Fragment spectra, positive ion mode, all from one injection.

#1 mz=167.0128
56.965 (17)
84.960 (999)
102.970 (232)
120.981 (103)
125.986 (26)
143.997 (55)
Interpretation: Reads as inorganic or metal-containing ion. Retention 1.9 min.

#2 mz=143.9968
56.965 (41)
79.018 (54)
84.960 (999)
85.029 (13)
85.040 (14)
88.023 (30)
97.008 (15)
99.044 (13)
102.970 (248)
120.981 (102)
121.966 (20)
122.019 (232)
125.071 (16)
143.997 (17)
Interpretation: Reads as inorganic or metal-containing ion. Retention 1.6 min.

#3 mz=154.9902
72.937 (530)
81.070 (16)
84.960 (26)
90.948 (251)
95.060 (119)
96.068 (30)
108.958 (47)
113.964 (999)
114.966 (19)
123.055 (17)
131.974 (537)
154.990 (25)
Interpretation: Reads as inorganic or metal-containing ion. Retention 1.7 min.

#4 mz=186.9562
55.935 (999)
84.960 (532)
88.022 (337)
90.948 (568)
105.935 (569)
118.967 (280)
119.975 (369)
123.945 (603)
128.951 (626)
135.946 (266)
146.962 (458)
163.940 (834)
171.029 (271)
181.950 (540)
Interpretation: Reads as inorganic or metal-containing ion. Retention 1.5 min.

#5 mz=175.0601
57.034 (175) "C3H5O+"
69.034 (804) "C4H5O+"
74.931 (183)
81.034 (164) "C5H5O+"
83.049 (681) "C5H7O+"
85.029 (345) "C4H5O2+"
87.044 (471) "C4H7O2+"
92.900 (269)
103.039 (178) "C4H7O3+"
111.044 (234) "C6H7O2+"
129.055 (237) "C6H9O3+"
133.927 (328)
147.065 (290) "C6H11O4+"
151.938 (999)
Interpretation: C7H11O5+; most likely C7H10O5 as [M+H]+. No structure assigned. Retention 1.5 min.
Possible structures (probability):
  O=COC1COC2C(O)COC12 as [M+H]+: 0.41
  [2-(3,4-dihydroxyoxolan-2-yl)-2-hydroxyethyl] formate, O=COCC(O)C1OCC(O)C1O as [M+H-H2O]+: 0.06
  3,5,10,11-tetraoxatricyclo[6.2.1.02,6]undecan-7-ol, OC1C2COC(O2)C2OCOC12 as [M+H]+: 0.06
  something else: 0.47

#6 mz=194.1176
58.066 (178) "C3H8N+"
59.050 (10)
89.060 (62)
107.049 (27) "C7H7O+"
133.086 (13)
135.044 (529) "C8H7O2+"
136.047 (19)
170.973 (21)
194.118 (999) "C11H16NO2+ precursor"
Interpretation: C11H16NO2+; most likely C11H16NO2 as [M]+. No structure assigned. Retention 1.6 min.
Possible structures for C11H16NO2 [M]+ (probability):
  (4-carboxyphenyl)methyl-trimethylazanium, C[N+](C)(C)Cc1ccc(C(=O)O)cc1: 0.57
  (3-carboxyphenyl)methyl-trimethylazanium, C[N+](C)(C)Cc1cccc(C(=O)O)c1: 0.06
  something else: 0.37

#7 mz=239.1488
73.029 (49) "C3H5O2+"
84.960 (48)
89.060 (999) "C4H9O2+"
107.070 (27)
133.086 (382) "C6H13O3+"
143.034 (25)
151.063 (103)
165.019 (185)
177.112 (44) "C8H17O4+"
179.034 (117)
195.123 (142) "C8H19O5+"
198.058 (251)
216.950 (23)
239.148 (40) "C10H23O6+ precursor"
Interpretation: Likely pentaethylene glycol, OCCOCCOCCOCCOCCO (C10H22O6, [M+H]+). Retention 1.6 min.
Possible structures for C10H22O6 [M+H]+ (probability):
  pentaethylene glycol, OCCOCCOCCOCCOCCO: 0.77
  4-[2-[2-(2-hydroxyethoxy)ethoxy]ethoxy]butane-1,3-diol, OCCOCCOCCOCC(O)CCO: 0.04
  2-[2-[1-[2-(2-hydroxyethoxy)ethoxy]ethoxy]ethoxy]ethanol, CC(OCCOCCO)OCCOCCO: 0.04
  something else: 0.15

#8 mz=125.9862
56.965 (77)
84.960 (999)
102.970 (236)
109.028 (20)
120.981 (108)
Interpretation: Reads as calcium adduct ion (CaC3H4NO2+). Retention 1.8 min.

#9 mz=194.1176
58.066 (172) "C3H8N+"
59.050 (28) "C3H7O+"
89.060 (63)
107.049 (24) "C7H7O+"
133.086 (14)
135.044 (544) "C8H7O2+"
136.048 (21)
141.971 (6)
142.978 (5)
170.973 (16)
194.118 (999) "C11H16NO2+ precursor"
Interpretation: C11H16NO2+; most likely C11H16NO2 as [M]+. No structure assigned. Retention 1.8 min.
Possible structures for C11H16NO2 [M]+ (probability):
  (4-carboxyphenyl)methyl-trimethylazanium, C[N+](C)(C)Cc1ccc(C(=O)O)cc1: 0.57
  (3-carboxyphenyl)methyl-trimethylazanium, C[N+](C)(C)Cc1cccc(C(=O)O)c1: 0.06
  something else: 0.37

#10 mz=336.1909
72.081 (939) "C4H10N+"
84.045 (254) "C4H6NO+"
109.076 (190) "C6H9N2+"
120.081 (201) "C8H10N+"
143.118 (999) "C7H15N2O+"
160.076 (922) "C10H10NO+"
161.079 (148)
166.086 (398) "C9H12NO2+"
171.113 (416) "C8H15N2O2+"
189.055 (464) "C11H9O3+"
206.081 (517) "C11H12NO3+"
207.085 (86)
237.124 (100) "C12H17N2O3+"
274.192 (86) "C16H24N3O+"
Interpretation: C17H26N3O4+; most likely C17H25N3O4 as [M+H]+. No structure assigned. Retention 1.9 min.
Possible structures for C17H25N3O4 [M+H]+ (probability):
  Ala-Val-Phe, CC(N)C(=O)NC(C(=O)NC(Cc1ccccc1)C(=O)O)C(C)C: 0.34
  Val-Ala-Phe, CC(NC(=O)C(N)C(C)C)C(=O)NC(Cc1ccccc1)C(=O)O: 0.13
  Gly-Leu-Phe, CC(C)CC(NC(=O)CN)C(=O)NC(Cc1ccccc1)C(=O)O: 0.07
  CCCC(N)C(=O)NC(C)C(=O)NC(Cc1ccccc1)C(=O)O (in silico): 0.04
  something else: 0.42

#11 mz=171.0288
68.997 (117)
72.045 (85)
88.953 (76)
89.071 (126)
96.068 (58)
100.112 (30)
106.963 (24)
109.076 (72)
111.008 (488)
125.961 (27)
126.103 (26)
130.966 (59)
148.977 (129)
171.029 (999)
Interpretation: C7H7O5+; most likely C7H6O5 as [M+H]+. No structure assigned. Retention 1.6 min.

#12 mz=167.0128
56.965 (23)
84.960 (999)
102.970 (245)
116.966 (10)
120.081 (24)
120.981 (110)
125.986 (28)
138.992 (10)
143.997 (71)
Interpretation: Reads as inorganic or metal-containing ion. Retention 1.3 min.

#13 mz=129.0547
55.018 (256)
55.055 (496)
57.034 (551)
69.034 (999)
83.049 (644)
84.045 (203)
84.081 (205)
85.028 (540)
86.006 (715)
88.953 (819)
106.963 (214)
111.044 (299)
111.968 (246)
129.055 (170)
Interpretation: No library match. No formula scored well. Neutral losses: H2O to 111.044, CH2O2 to 83.049, C2H4O2 to 69.034, C2H2O3 to 55.055. Fragments with one fitting formula: 111.044 C6H7O2+, 85.028 C4H5O2+, 84.045 C4H6NO+, 83.049 C5H7O+, 69.034 C4H5O+, 57.034 C3H5O+, 55.055 C4H7+, 55.018 C3H3O+. Retention 1.9 min.

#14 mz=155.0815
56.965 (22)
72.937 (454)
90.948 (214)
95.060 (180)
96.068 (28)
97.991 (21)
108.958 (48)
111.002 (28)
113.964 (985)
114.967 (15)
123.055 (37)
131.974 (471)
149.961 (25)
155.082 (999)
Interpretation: Reads as inorganic or metal-containing ion. Retention 1.5 min.

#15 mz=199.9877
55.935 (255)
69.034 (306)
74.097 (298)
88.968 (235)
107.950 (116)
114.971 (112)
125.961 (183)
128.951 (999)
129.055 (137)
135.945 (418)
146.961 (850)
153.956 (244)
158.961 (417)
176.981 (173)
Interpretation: Reads as inorganic or metal-containing ion. Retention 1.4 min.

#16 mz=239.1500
69.021 (20)
73.029 (130) "C3H5O2+"
84.960 (93)
87.044 (37)
89.060 (999) "C4H9O2+"
101.024 (25)
107.070 (27)
133.086 (386) "C6H13O3+"
143.034 (74)
143.942 (22)
164.119 (25)
195.123 (132) "C8H19O5+"
234.962 (39)
239.149 (44) "C10H23O6+ precursor"
Interpretation: Likely pentaethylene glycol, OCCOCCOCCOCCOCCO (C10H22O6, [M+H]+). Class: Organooxygen compounds. Retention 1.4 min.
Possible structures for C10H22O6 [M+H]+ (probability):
  pentaethylene glycol, OCCOCCOCCOCCOCCO: 0.86
  something else: 0.14

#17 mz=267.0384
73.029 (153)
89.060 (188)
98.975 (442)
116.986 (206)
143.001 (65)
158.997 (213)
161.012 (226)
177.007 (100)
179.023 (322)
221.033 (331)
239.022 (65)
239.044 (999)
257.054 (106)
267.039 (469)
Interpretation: Reads as metal adduct ion. Retention 1.6 min.

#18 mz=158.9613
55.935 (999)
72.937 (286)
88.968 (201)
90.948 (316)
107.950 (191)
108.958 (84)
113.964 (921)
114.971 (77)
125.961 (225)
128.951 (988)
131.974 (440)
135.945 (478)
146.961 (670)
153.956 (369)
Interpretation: Reads as inorganic or metal-containing ion. Retention 1.5 min.

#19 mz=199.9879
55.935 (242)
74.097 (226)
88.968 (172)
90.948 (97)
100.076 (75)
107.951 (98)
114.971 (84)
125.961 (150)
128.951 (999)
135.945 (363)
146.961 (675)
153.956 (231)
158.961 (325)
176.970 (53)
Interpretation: Reads as inorganic or metal-containing ion. Retention 1.9 min.

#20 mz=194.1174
58.066 (165) "C3H8N+"
89.060 (54)
107.049 (26) "C7H7O+"
133.086 (14)
135.044 (541) "C8H7O2+"
136.048 (18)
170.973 (18)
194.118 (999) "C11H16NO2+ precursor"
Interpretation: C11H16NO2+; most likely C11H16NO2 as [M]+. No structure assigned. Retention 1.4 min.
Possible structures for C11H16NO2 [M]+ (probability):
  (4-carboxyphenyl)methyl-trimethylazanium, C[N+](C)(C)Cc1ccc(C(=O)O)cc1: 0.57
  (3-carboxyphenyl)methyl-trimethylazanium, C[N+](C)(C)Cc1cccc(C(=O)O)c1: 0.06
  something else: 0.37

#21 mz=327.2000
58.066 (86)
61.929 (28)
73.029 (48) "C3H5O2+"
84.044 (36)
86.096 (38)
89.060 (999) "C4H9O2+"
133.086 (655) "C6H13O3+"
140.143 (73)
154.039 (32)
163.039 (36)
177.113 (79) "C8H17O4+"
283.173 (58)
Interpretation: Likely heptaethylene glycol, OCCOCCOCCOCCOCCOCCOCCO (C14H30O8, [M+H]+). Retention 1.6 min.
Possible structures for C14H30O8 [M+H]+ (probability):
  heptaethylene glycol, OCCOCCOCCOCCOCCOCCOCCO: 0.72
  something else: 0.28

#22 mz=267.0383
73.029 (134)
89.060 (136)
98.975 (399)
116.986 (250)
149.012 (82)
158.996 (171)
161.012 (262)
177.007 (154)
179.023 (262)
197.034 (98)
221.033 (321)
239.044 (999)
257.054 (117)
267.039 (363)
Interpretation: Reads as metal adduct ion. Retention 1.4 min.

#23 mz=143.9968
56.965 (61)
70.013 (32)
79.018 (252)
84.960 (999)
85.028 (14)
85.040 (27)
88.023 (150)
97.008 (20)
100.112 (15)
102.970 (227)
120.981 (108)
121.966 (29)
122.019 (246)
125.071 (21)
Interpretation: Reads as inorganic or metal-containing ion. This scan alone may not settle the call. Retention 1.8 min.

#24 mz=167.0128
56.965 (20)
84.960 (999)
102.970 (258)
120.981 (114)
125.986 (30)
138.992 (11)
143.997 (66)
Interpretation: Reads as inorganic or metal-containing ion. Retention 1.7 min.

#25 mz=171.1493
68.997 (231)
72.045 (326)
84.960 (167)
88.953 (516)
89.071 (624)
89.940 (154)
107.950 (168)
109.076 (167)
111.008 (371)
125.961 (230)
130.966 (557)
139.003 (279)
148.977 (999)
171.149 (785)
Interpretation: The ion is C9H19N2O+. This scan alone may not settle the call. Much of the strong signal is not assigned to this ion. Retention 1.6 min.

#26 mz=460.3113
82.882 (36)
86.097 (66)
87.044 (50) "C4H7O2+"
89.060 (999) "C4H9O2+"
103.039 (69) "C4H7O3+"
133.086 (899) "C6H13O3+"
168.208 (32)
177.112 (259) "C8H17O4+"
221.138 (36)
298.979 (43)
415.253 (396) "C18H39O10+"
418.021 (46)
460.314 (66) "C20H46NO10+ precursor"
Interpretation: Tentatively PEG-10EO, CCOCCOCCOCCOCCOCCOCCOCCOCCOCCO (C20H42O10, [M+NH4]+). Retention 1.9 min.
Possible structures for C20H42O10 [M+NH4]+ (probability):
  PEG-10EO, CCOCCOCCOCCOCCOCCOCCOCCOCCOCCO: 0.54
  something else: 0.46

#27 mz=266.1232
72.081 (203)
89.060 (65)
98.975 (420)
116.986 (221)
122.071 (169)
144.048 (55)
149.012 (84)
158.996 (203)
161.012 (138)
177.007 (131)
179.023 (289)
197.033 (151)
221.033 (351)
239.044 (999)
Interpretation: Ion formula probably C10H20NO7+. This ion alone may not settle the call. Much of the strong signal is not assigned to this ion. Retention 1.6 min.

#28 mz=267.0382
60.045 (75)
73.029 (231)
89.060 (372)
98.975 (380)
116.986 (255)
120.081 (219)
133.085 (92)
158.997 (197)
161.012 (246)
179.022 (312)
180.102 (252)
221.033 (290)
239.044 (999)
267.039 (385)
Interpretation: Reads as metal adduct ion. Retention 1.8 min.

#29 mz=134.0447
56.965 (142)
57.034 (31)
73.029 (84) "C3H5O2+"
74.024 (999) "C2H4NO2+"
74.931 (133)
74.938 (30)
84.960 (100)
88.039 (632) "C3H6NO2+"
92.900 (103)
92.949 (86)
115.964 (37)
115.994 (41)
116.034 (43) "C4H6NO3+"
134.045 (39) "C4H8NO4+ precursor"
Interpretation: Likely Aspartic acid, NC(CC(=O)O)C(=O)O (C4H7NO4, [M+H]+). Class: Carboxylic acids and derivatives. Retention 1.6 min.
Possible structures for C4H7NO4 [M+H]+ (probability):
  Aspartic acid, NC(CC(=O)O)C(=O)O: 0.74
  something else: 0.26

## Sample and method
Source given for the study: environmental samples
MS platform: Q Exactive
Preparation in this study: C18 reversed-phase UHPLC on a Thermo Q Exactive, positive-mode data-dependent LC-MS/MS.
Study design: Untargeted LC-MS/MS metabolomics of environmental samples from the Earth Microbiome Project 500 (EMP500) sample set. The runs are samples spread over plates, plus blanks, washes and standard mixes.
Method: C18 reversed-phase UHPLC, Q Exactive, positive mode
Data set: EMP 500 Metabolomics
Keywords: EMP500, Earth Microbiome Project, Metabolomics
